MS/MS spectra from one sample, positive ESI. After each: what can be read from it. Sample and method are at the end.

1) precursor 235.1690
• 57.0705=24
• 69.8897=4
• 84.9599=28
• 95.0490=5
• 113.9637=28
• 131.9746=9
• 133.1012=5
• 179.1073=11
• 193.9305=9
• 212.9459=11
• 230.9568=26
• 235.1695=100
Ion formula probably C15H23O2+. Observed at 41 s.

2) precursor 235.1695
• 57.0703=13 (C4H9+)
• 95.0859=8 (C7H11+)
• 120.9050=4
• 152.9524=4
• 179.1069=26 (C11H15O2+ loss of C4H8)
• 225.0111=4
• 235.1691=100 (C15H23O2+ (precursor))
[M+H]+ of C15H22O2; a weak lead is 3,5-Ditert-butyl-4-hydroxybenzaldehyde, CC(C)(C)c1cc(C=O)cc(C(C)(C)C)c1O or something close to it. Confidence 0.56. Observed at 26 s.
Chance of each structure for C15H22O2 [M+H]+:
  3,5-Ditert-butyl-4-hydroxybenzaldehyde, CC(C)(C)c1cc(C=O)cc(C(C)(C)C)c1O, p=0.42
  3,5-Di-tert-butylsalicylaldehyde, CC(C)(C)c1cc(C=O)c(O)c(C(C)(C)C)c1, p=0.06
  none of these, p=0.52

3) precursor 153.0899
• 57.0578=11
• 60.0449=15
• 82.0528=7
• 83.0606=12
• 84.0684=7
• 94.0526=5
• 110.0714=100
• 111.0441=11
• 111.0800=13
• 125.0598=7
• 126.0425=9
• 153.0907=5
C9H13O2+; most likely C9H12O2 as [M+H]+. No structure assigned. Observed at 17 s.

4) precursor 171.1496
• 55.0548=34 (C4H7+)
• 67.0548=8 (C5H7+)
• 69.0703=28 (C5H9+)
• 72.0447=54 (C3H6NO+ loss of C6H13N)
• 81.0702=5 (C6H9+ loss of C3H10N2O)
• 83.0492=5 (C5H7O+ loss of C4H12N2)
• 83.0858=41 (C6H11+ from *C1CCCCC1)
• 89.0711=82 (C3H9N2O+ loss of C6H10)
• 95.0854=9 (C7H11+ loss of C2H8N2O)
• 97.0649=10 (C6H9O+ loss of C3H10N2)
• 97.1013=22 (C7H13+ loss of C2H6N2O)
• 107.0857=17 (C8H11+ loss of CH8N2O)
• 111.0444=12
• 125.0601=8
• 125.0962=10 (C8H13O+ loss of CH6N2)
• 126.0912=5 (C7H12NO+ loss of C2H7N)
• 139.0392=8
• 171.1494=100 (C9H19N2O+ (precursor))
[M+H]+ of C9H18N2O, probably 3-Cyclohexyl-1,1-dimethylurea, CN(C)C(=O)NC1CCCCC1. A better scan would help confirm this. Confidence 0.71. Observed at 27 s.
Chance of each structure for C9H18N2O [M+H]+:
  3-Cyclohexyl-1,1-dimethylurea, CN(C)C(=O)NC1CCCCC1, p=0.71
  N,N,4,4,6-pentamethyl-5,6-dihydro-1,3-oxazin-2-amine, CC1CC(C)(C)N=C(N(C)C)O1, p=0.05
  none of these, p=0.24

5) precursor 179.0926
• 55.0184=10 (C3H3O+)
• 67.0547=9 (C5H7+)
• 81.0703=20 (C6H9+ loss of C2H2N4O)
• 88.0222=8
• 91.0544=10
• 95.0494=9 (C6H7O+ loss of C2H4N4)
• 95.0606=29 (C5H7N2+ loss of C3H4N2O)
• 95.0857=23
• 105.0697=9
• 109.1013=25
• 119.0491=39
• 133.1016=19
• 137.0824=100 (C6H9N4+ loss of C2H2O)
• 147.0442=47
• 160.0397=28
• 161.0602=8
• 161.0958=8
• 179.0939=7 (C8H11N4O+ (precursor))
C8H11N4O+; most likely C8H10N4O as [M+H]+. No structure assigned. A better scan would help confirm this. Confidence 0.76. Observed at 31 s.

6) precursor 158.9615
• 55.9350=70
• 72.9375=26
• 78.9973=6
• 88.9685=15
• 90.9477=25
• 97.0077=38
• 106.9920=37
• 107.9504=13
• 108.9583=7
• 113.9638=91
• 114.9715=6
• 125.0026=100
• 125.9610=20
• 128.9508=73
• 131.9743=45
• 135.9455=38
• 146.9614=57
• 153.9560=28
Likely inorganic or metal-containing ion. Confidence 0.80. Observed at 37 s.

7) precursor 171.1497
• 55.0548=38 (C4H7+)
• 67.0547=9 (C5H7+)
• 69.0703=31 (C5H9+)
• 72.0448=55 (C3H6NO+ loss of C6H13N)
• 81.0702=10 (C6H9+ loss of C3H10N2O)
• 83.0493=10 (C5H7O+ loss of C4H12N2)
• 83.0857=37 (C6H11+ loss of C3H8N2O)
• 89.0711=75 (C3H9N2O+ loss of C6H10)
• 93.0701=9 (C7H9+ loss of C2H10N2O)
• 97.0652=11 (C6H9O+ loss of C3H10N2)
• 97.1015=20 (C7H13+ loss of C2H6N2O)
• 107.0856=18 (C8H11+ loss of CH8N2O)
• 111.0443=16
• 111.0806=9 (C7H11O+ loss of C2H8N2)
• 125.0958=14 (C8H13O+ loss of CH6N2)
• 126.0915=14 (C7H12NO+ loss of C2H7N)
• 139.0389=11
• 171.1496=100 (C9H19N2O+ (precursor))
C9H19N2O+; most likely C9H18N2O as [M+H]+. No structure assigned. Confidence 0.87. Observed at 6 s.

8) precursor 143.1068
• 55.0548=76 (C4H7+ loss of C4H8O2)
• 57.0705=24 (C4H9+ loss of C4H6O2)
• 69.0703=75 (C5H9+ loss of C3H6O2)
• 71.0496=35 (C4H7O+ loss of C4H8O)
• 71.0859=100 (C5H11+ loss of C3H4O2)
• 73.0288=27 (C3H5O2+ loss of C5H10)
• 79.0544=20 (C6H7+ loss of C2H8O2)
• 83.0493=25 (C5H7O+ loss of C3H8O)
• 83.0858=85 (C6H11+ loss of C2H4O2)
• 85.0650=21 (C5H9O+ loss of C3H6O)
• 96.0808=22
• 97.0649=37 (C6H9O+ loss of C2H6O)
• 97.1013=54 (C7H13+ loss of CH2O2)
• 107.0855=22 (C8H11+ loss of 2 H2O)
• 114.0915=62
• 125.0963=37 (C8H13O+ loss of H2O)
• 127.0757=22 (C7H11O2+ loss of CH4)
• 143.1070=41 (C8H15O2+ (precursor))
C8H15O2+; most likely C8H14O2 as [M+H]+. No structure assigned. Confidence 0.80. Observed at 15 s.
Chance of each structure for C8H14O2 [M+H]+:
  CCCC1CCCC(=O)O1, p=0.10
  none of these, p=0.90

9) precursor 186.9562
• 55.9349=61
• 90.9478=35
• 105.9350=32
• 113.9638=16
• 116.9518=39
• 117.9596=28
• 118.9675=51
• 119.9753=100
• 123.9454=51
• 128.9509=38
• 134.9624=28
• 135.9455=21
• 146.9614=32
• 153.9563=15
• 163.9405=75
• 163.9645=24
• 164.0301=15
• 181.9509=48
Likely inorganic or metal-containing ion. Confidence 0.80. Observed at 37 s.

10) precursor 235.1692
• 52.0575=3
• 57.0704=22 (C4H9+)
• 67.0550=4 (C5H7+)
• 81.0702=6 (C6H9+)
• 95.0856=8 (C7H11+)
• 109.1016=5 (C8H13+)
• 117.0698=5 (C9H9+)
• 179.1073=23 (C11H15O2+ loss of C4H8)
• 235.1694=100 (C15H23O2+ (precursor))
[M+H]+ of C15H22O2; a weak lead is 3,5-Ditert-butyl-4-hydroxybenzaldehyde, CC(C)(C)c1cc(C=O)cc(C(C)(C)C)c1O or something close to it. Confidence 0.55. Observed at 16 s.
Chance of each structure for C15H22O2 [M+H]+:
  3,5-Ditert-butyl-4-hydroxybenzaldehyde, CC(C)(C)c1cc(C=O)cc(C(C)(C)C)c1O, p=0.42
  3,5-Di-tert-butylsalicylaldehyde, CC(C)(C)c1cc(C=O)c(O)c(C(C)(C)C)c1, p=0.06
  none of these, p=0.52

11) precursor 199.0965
• 55.0548=36 (C4H7+)
• 57.0704=24 (C4H9+)
• 69.0702=87 (C5H9+)
• 74.0967=100
• 81.0702=11 (C6H9+)
• 83.0857=50 (C6H11+)
• 93.0701=25 (C7H9+)
• 95.0493=29 (C6H7O+)
• 97.1014=33 (C7H13+)
• 100.0757=30
• 107.0853=10 (C8H11+ loss of C2H4O4)
• 111.1168=33 (C8H15+ loss of C2O4)
• 135.0805=19 (C9H11O+ loss of CH2O2 + H2O)
• 139.0388=10 (C7H7O3+ loss of C3H8O)
• 140.0472=48 (C7H8O3+•)
• 153.0909=18 (C9H13O2+ loss of CH2O2)
• 154.0629=23 (C8H10O3+•)
• 181.0860=23 (C10H13O3+ loss of H2O)
C10H15O4+; most likely C10H14O4 as [M+H]+. No structure assigned. Confidence 0.91. Observed at 26 s.

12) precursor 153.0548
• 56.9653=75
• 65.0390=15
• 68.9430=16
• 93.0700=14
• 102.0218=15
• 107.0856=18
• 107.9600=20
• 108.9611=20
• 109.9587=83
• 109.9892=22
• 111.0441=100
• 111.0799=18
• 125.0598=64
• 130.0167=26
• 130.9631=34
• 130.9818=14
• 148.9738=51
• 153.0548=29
The ion is C8H9O3+. Much of the strong signal is not assigned to this ion. Observed at 4 s.

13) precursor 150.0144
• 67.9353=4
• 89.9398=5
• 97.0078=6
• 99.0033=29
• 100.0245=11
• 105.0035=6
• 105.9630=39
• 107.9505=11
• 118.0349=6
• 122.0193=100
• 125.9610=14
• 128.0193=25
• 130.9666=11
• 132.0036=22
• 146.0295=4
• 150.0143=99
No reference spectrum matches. No formula scored well. Precursor loses H2O to 132.0036, CO to 122.0193. Observed at 38 s.

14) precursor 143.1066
• 55.0548=48 (C4H7+ loss of C4H8O2)
• 57.0704=13 (C4H9+ loss of C4H6O2)
• 69.0703=100 (C5H9+ loss of C3H6O2)
• 71.0495=13 (C4H7O+ loss of C4H8O)
• 71.0860=38 (C5H11+ loss of C3H4O2)
• 73.0288=9 (C3H5O2+ loss of C5H10)
• 79.0546=10 (C6H7+ loss of C2H8O2)
• 81.0702=14 (C6H9+ loss of C2H6O2)
• 83.0857=66 (C6H11+ loss of C2H4O2)
• 85.0651=9 (C5H9O+ loss of C3H6O)
• 97.0650=18 (C6H9O+ loss of C2H6O)
• 97.1014=24 (C7H13+ loss of CH2O2)
• 107.0854=12 (C8H11+ loss of 2 H2O)
• 114.0915=26
• 115.0951=8
• 125.0964=15 (C8H13O+ loss of H2O)
• 127.0756=10 (C7H11O2+ loss of CH4)
• 143.1072=15 (C8H15O2+ (precursor))
C8H15O2+; most likely C8H14O2 as [M+H]+. No structure assigned. Confidence 0.80. Observed at 25 s.
Chance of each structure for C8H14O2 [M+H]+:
  CCCC1CCCC(=O)O1, p=0.10
  none of these, p=0.90

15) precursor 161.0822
• 54.0344=8 (C3H4N+)
• 68.0499=38 (C4H6N+ loss of C4H3N3)
• 79.0293=13 (C4H3N2+ loss of C4H6N2)
• 92.0496=8 (C6H6N+ loss of C2H3N3)
• 93.0448=68 (C5H5N2+ loss of C3H4N2)
• 95.0603=16 (C5H7N2+ loss of C3H2N2)
• 96.0445=12
• 105.0698=44
• 111.0552=11
• 119.0605=10 (C7H7N2+ loss of CH2N2)
• 119.0855=17
• 120.0558=100 (C6H6N3+ loss of C2H3N)
• 121.0636=38 (C6H7N3+•)
• 133.0646=8
• 133.1010=35
• 134.0602=7
• 147.9893=8
• 161.0825=90 (C8H9N4+ (precursor))
Ion formula probably C8H9N4+. Confidence 0.90. Observed at 8 s.

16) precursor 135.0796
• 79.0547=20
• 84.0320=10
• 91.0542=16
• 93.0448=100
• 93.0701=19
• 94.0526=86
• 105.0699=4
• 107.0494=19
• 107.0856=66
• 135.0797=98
Ion formula probably C9H11O+. Another ion of the same compound would help confirm this. Observed at 6 s.

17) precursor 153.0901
• 57.0578=16
• 60.0449=26
• 65.0390=14 (C5H5+ loss of C4H8O2)
• 79.0545=11 (C6H7+ loss of C3H6O2)
• 82.0528=10
• 83.0494=11 (C5H7O+ loss of C4H6O)
• 83.0605=26
• 84.0684=11
• 93.0335=9 (C6H5O+ loss of C3H8O)
• 93.0701=9 (C7H9+ loss of C2H4O2)
• 107.0858=12 (C8H11+ loss of CH2O2)
• 110.0714=100
• 111.0442=91 (C6H7O2+ loss of C3H6)
• 111.0799=26 (C7H11O+ loss of C2H2O)
• 125.0598=56 (C7H9O2+ loss of C2H4)
• 125.0960=9 (C8H13O+ loss of CO)
• 135.0803=10 (C9H11O+ loss of H2O)
• 153.0907=15 (C9H13O2+ (precursor))
Ion formula probably C9H13O2+. Confidence 0.78. Observed at 7 s.

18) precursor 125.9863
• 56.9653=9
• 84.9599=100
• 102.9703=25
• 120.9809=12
Likely calcium adduct ion: CaC3H4NO2+. Confidence 0.65. Observed at 37 s.

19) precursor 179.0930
• 95.0605=26 (C5H7N2+ loss of C3H4N2O)
• 95.0856=6
• 109.1013=6
• 119.0490=7
• 137.0823=100 (C6H9N4+ loss of C2H2O)
• 147.0443=19
• 160.0395=7
• 179.0946=16 (C8H11N4O+ (precursor))
C8H11N4O+; most likely C8H10N4O as [M+H]+. No structure assigned. A better scan would help confirm this. Confidence 0.84. Observed at 21 s.

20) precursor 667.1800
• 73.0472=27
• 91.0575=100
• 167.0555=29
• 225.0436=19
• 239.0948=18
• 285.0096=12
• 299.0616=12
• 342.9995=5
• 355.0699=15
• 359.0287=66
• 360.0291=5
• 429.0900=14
Likely siloxane background ion. Confidence 0.95. Observed at 28 s.

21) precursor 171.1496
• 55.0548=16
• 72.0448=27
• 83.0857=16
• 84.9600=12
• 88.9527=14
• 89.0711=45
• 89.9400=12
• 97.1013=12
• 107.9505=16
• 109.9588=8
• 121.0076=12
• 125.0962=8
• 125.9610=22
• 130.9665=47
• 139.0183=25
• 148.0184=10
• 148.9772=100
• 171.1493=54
Ion formula probably C9H19N2O+. Much of the strong signal is not assigned to this ion. Observed at 40 s.

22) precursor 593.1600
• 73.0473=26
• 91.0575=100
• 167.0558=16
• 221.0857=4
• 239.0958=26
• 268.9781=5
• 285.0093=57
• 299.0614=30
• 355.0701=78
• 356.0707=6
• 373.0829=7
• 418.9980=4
Likely siloxane background ion. Confidence 0.95. Observed at 14 s.

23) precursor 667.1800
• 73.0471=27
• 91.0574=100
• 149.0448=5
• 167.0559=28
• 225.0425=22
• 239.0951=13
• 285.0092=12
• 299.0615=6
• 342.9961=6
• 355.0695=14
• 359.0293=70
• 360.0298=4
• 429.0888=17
Likely siloxane background ion. Confidence 0.95. Observed at 7 s.

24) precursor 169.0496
• 67.0547=17 (C5H7+)
• 81.0701=33 (C6H9+ loss of C2O4)
• 85.0287=12 (C4H5O2+ loss of C4H4O2)
• 95.0856=34
• 107.0855=14
• 109.0285=34 (C6H5O2+ loss of C2H4O2)
• 109.0650=18
• 109.1014=15
• 111.0442=26 (C6H7O2+ loss of C2H2O2)
• 123.0807=21
• 123.1169=15
• 125.0597=15 (C7H9O2+ loss of CO2)
• 126.0314=21 (C6H6O3+•)
• 127.0392=8 (C6H7O3+ loss of C2H2O)
• 141.0547=100 (C7H9O3+ loss of CO)
• 151.0758=9
• 154.0264=12 (C7H6O4+•)
• 169.0499=59 (C8H9O4+ (precursor))
C8H9O4+; most likely C8H8O4 as [M+H]+. No structure assigned. Confidence 0.79. Observed at 15 s.
Chance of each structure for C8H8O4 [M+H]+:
  2,6-Dimethoxyquinone, COC1=CC(=O)C=C(OC)C1=O, p=0.22
  4,5-dimethoxycyclohexa-3,5-diene-1,2-dione, COC1=CC(=O)C(=O)C=C1OC, p=0.20
  2,5-Dimethoxy-1,4-benzoquinone, COC1=CC(=O)C(OC)=CC1=O, p=0.11
  2,3-Dimethoxy-1,4-benzoquinone, COC1=C(OC)C(=O)C=CC1=O, p=0.06
  3,5-dimethoxycyclohexa-3,5-diene-1,2-dione, COC1=CC(=O)C(=O)C(OC)=C1, p=0.04
  none of these, p=0.37

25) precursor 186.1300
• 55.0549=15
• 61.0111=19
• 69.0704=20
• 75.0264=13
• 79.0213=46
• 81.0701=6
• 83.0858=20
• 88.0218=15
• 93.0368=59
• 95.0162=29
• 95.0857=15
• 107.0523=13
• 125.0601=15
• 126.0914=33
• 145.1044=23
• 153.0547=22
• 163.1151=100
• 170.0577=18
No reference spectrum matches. No formula scored well. Low-mass fragments fit 95.0857 C7H11+, 83.0858 C6H11+, 81.0701 C6H9+, 69.0704 C5H9+, 55.0549 C4H7+. Observed at 6 s.

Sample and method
Organism: Homo sapiens
Mass spectrometer: Q Exactive
Preparation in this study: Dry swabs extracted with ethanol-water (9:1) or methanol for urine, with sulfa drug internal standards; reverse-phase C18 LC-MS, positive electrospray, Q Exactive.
Material: standard mix of compounds
Run type: standard
Method: C18 positive ESI, Q Exactive
Data set: Amerindians UrbanizationGradient
